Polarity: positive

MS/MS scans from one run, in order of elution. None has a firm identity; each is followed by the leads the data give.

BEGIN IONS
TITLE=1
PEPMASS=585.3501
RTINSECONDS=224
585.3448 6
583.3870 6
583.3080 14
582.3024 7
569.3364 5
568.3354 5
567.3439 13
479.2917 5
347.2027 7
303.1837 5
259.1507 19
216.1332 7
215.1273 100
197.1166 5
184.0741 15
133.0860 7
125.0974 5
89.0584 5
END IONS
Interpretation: Ion formula probably C27H53O13+. This ion alone may not settle the call.
Assigned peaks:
133.0860 C6H13O3+
197.1166 C11H17O3+
215.1273 C11H19O4+
585.3448 C27H53O13+ precursor

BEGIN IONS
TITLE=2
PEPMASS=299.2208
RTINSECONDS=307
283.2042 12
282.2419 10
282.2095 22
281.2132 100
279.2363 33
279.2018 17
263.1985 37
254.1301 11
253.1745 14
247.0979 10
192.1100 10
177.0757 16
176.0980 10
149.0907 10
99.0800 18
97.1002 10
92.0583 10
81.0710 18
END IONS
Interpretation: Ion formula probably C17H31O4+.

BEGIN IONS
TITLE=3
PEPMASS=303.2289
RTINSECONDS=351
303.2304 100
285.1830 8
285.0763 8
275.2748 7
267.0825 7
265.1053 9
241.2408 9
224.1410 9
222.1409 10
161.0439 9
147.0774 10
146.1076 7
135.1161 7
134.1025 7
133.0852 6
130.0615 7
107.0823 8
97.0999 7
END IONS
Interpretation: The ion is C18H32NaO2+. This ion alone may not settle the call.

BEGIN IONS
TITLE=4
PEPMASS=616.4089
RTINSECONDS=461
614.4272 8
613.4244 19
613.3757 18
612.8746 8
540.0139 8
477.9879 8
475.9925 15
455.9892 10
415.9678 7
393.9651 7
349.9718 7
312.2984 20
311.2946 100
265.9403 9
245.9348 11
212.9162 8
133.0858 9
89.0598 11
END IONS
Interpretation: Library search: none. Formula: undetermined. Small ions: 133.0858 C6H13O3+, 89.0598 C4H9O2+.
